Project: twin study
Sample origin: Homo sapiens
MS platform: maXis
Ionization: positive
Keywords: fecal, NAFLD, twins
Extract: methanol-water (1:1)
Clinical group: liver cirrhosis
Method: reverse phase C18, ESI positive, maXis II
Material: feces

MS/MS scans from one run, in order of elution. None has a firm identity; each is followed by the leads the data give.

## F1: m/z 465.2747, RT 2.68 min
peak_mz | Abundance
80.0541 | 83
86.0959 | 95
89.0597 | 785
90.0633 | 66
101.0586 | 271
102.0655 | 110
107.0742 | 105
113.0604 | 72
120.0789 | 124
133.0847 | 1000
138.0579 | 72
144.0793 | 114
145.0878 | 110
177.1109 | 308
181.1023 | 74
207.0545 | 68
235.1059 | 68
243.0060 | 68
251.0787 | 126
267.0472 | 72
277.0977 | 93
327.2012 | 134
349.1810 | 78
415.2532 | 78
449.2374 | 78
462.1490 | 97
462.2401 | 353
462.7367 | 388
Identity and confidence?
Low-mass fragments fit 113.0604 C6H9O2+, 102.0655 C3H8N3O+, 89.0597 C4H9O2+, 86.0959 C5H12N+.

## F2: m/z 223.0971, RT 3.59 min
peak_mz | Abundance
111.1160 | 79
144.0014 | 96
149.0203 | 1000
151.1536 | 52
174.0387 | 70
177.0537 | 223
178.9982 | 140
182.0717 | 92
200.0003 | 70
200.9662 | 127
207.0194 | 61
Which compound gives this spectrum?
[M+H]+ of C12H14O4; best candidate, uncertain: Diethyl phthalate, CCOC(=O)c1ccccc1C(=O)OCC. Some main peaks are unassigned, so the spectrum may be mixed.

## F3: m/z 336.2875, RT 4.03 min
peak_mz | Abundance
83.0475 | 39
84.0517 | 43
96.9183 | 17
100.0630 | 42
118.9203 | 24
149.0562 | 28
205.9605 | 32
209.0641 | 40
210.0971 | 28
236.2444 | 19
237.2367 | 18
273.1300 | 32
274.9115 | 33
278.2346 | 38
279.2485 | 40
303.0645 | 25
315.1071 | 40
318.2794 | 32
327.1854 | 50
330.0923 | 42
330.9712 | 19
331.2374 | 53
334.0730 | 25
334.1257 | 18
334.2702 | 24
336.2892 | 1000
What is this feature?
Tentative composition C21H38NO2+. A better scan would help confirm this.

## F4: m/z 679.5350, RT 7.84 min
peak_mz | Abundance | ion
95.0951 | 26 | 
252.2702 | 25 | 
266.2828 | 47 | C18H36N+
278.1612 | 25 | 
294.2799 | 63 | C19H36NO+
299.2651 | 32 | 
308.2991 | 33 | 
309.2968 | 38 | 
312.2902 | 45 | C19H38NO2+
322.3020 | 20 | 
326.3063 | 91 | C20H40NO2+
326.3404 | 21 | 
358.2631 | 20 | 
496.3374 | 24 | 
520.5154 | 113 | 
521.5202 | 38 | 
538.4661 | 56 | 
538.5179 | 1000 | C34H68NO3+ loss of C2H8NO4P
538.5919 | 29 | 
539.5214 | 392 | 
539.5872 | 20 | 
540.5198 | 93 | 
585.5161 | 20 | 
636.4935 | 40 | C34H71NO7P+ loss of C2H5N
659.5648 | 30 | 
676.5278 | 24 | 
What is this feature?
A weak lead: PE-Cer 34:0;O3, C36H75N2O7P, [M+H]+.

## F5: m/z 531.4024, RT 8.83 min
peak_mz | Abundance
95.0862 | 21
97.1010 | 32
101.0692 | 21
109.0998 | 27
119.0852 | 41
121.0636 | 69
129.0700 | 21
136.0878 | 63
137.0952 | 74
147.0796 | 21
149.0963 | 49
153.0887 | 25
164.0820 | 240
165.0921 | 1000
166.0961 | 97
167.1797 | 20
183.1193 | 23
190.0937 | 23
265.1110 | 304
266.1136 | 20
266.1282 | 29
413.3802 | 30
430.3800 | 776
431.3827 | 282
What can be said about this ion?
Likely vitamin e succinate, Cc1c(C)c2c(c(C)c1OC(=O)CCC(=O)O)CCC(C)(CCCC(C)CCCC(C)CCCC(C)C)O2 or a close isomer (C33H54O5, [M+H]+).

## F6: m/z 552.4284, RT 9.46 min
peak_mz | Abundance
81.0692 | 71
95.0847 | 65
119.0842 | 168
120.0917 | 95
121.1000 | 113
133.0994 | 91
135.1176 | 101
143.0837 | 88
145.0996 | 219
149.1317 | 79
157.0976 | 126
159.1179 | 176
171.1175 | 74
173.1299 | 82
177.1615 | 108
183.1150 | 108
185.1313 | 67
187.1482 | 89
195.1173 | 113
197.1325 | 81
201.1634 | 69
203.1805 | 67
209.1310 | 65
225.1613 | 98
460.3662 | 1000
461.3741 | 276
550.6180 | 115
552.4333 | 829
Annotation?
Low-mass fragments fit 171.1175 C13H15+, 149.1317 C11H17+, 95.0847 C7H11+, 81.0692 C6H9+.

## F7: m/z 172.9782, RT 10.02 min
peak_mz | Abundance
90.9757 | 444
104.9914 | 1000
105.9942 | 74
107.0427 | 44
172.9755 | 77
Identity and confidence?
Probably not a sample metabolite as such: salt cluster ion, C3H4O4Na3+.
